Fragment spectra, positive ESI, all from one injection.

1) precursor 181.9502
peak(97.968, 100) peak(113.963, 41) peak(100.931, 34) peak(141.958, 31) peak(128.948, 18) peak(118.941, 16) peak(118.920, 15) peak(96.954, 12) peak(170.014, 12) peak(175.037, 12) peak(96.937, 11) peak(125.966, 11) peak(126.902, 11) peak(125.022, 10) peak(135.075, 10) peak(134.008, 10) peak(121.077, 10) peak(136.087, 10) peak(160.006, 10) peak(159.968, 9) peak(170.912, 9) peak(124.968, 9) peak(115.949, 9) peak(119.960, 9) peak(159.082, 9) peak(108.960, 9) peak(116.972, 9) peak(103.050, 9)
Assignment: Likely inorganic or metal-containing ion. This scan alone may not settle the call. Elutes at 17.0 min.

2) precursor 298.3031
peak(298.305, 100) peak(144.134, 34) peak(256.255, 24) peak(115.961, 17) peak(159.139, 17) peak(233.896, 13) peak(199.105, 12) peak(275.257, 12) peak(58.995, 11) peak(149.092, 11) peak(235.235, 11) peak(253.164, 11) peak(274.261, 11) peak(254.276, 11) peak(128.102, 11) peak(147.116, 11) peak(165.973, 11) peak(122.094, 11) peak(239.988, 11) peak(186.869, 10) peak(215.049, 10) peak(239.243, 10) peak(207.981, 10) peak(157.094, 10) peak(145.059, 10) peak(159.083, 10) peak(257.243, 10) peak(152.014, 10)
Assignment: Mass differences fit C3H6 to 256.255. Elutes at 12.8 min.

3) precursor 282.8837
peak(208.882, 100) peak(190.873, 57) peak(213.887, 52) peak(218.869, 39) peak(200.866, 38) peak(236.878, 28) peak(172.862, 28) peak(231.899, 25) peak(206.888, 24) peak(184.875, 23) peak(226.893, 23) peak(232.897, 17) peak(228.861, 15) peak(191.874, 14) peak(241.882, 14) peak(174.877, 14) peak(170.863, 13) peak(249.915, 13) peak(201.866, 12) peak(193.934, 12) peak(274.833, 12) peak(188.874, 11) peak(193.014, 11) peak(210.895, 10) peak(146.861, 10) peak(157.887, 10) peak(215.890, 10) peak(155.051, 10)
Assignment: Likely inorganic or metal-containing ion. Elutes at 16.5 min.

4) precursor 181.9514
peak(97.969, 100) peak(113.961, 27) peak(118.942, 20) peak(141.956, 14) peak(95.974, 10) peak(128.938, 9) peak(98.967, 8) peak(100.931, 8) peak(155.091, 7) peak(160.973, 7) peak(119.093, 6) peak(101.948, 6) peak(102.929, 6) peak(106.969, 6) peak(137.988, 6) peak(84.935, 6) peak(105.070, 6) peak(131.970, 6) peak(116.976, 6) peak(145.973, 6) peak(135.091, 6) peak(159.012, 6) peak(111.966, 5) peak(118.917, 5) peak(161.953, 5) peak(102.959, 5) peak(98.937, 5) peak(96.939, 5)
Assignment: Likely inorganic or metal-containing ion. This scan alone may not settle the call. Elutes at 16.9 min.

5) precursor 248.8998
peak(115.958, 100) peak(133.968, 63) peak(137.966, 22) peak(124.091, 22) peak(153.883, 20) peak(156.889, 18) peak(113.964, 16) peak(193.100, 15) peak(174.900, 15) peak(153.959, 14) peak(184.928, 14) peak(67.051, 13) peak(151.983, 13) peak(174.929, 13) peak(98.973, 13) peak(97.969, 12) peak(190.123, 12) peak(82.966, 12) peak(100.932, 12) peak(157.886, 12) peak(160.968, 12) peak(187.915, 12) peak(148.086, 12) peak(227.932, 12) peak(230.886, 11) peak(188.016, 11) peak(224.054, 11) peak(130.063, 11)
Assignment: Likely inorganic or metal-containing ion. This scan alone may not settle the call. Elutes at 16.6 min.

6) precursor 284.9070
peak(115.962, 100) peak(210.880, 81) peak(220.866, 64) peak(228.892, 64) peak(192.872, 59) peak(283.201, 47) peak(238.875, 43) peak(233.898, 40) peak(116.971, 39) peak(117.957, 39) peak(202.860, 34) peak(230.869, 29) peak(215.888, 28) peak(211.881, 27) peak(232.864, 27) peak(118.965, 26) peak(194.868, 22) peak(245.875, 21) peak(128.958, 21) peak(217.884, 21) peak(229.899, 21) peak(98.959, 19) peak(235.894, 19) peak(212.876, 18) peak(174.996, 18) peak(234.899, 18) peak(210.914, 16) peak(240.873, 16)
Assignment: Likely inorganic or metal-containing ion. This scan alone may not settle the call. Elutes at 15.3 min.

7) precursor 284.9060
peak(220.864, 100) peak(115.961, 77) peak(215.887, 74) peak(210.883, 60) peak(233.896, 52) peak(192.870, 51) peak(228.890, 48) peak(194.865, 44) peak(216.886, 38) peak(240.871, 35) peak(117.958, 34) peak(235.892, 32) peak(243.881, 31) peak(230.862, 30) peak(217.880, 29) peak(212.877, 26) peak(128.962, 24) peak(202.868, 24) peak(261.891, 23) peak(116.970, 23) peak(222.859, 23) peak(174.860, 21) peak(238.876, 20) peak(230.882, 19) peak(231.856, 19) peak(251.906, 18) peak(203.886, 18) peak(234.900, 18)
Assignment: Likely inorganic or metal-containing ion. Elutes at 15.4 min.

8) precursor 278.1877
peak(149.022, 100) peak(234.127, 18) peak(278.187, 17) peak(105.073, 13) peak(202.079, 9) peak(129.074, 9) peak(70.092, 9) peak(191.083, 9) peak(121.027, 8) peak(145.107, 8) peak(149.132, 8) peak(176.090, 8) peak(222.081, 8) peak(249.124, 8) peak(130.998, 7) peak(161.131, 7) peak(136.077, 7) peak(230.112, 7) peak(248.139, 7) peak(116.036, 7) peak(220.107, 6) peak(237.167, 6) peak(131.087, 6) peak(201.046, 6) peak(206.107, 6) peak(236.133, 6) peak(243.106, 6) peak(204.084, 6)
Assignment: By mass alone: 149.132 C11H17+. Elutes at 12.7 min.

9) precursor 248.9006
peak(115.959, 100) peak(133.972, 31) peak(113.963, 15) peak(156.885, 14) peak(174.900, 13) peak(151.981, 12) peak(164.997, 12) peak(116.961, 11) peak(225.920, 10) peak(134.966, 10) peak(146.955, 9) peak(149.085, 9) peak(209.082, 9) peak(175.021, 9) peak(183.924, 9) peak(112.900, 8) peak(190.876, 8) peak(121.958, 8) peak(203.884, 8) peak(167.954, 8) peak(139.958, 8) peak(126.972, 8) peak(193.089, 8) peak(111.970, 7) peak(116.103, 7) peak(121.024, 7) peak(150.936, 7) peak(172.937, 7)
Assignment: Likely inorganic or metal-containing ion. This scan alone may not settle the call. Elutes at 16.8 min.

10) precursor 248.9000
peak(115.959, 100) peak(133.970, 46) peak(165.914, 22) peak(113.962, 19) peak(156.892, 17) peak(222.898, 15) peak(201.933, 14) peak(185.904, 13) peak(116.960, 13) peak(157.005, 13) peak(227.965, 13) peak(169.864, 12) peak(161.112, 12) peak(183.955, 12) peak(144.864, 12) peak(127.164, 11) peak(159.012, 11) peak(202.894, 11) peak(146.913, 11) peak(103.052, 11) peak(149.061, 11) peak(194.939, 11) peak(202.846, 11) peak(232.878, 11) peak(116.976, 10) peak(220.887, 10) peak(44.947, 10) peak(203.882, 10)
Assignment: Likely inorganic or metal-containing ion. This scan alone may not settle the call. Elutes at 16.6 min.

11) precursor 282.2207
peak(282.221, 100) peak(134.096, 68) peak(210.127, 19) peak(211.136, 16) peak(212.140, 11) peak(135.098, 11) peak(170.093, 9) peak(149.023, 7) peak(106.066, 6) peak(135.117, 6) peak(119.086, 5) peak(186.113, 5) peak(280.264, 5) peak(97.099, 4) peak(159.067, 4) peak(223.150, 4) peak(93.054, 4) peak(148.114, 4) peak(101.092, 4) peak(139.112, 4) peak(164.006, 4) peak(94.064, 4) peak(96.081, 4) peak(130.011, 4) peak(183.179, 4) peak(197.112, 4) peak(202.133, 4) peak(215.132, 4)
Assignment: Ion C20H28N+, likely [M+H]+ of C20H27N; structure open. Elutes at 12.2 min.
Peak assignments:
  282.221 C20H28N+ precursor
  211.136 C15H17N+•
  210.127 C15H16N+
  135.117 C10H15+
  134.096 C9H12N+
  119.086 C9H11+
  106.066 C7H8N+
  96.081 C6H10N+
  94.064 C6H8N+
Structure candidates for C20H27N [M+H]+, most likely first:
  DBDPA, CC(C)(C)c1ccc(Nc2ccc(C(C)(C)C)cc2)cc1 (0.30)
  N-phenyl-4-(2,4,4-trimethylpentan-2-yl)aniline, CC(C)(C)CC(C)(C)c1ccc(Nc2ccccc2)cc1 (0.18)
  other (0.52)

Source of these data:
Organism: Homo sapiens
Acquired on: maXis
Preparation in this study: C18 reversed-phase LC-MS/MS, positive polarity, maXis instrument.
Material: stool
Method: C18 LC-MS/MS, positive mode, maXis
Clinical group: inflammatory bowel disease
Study: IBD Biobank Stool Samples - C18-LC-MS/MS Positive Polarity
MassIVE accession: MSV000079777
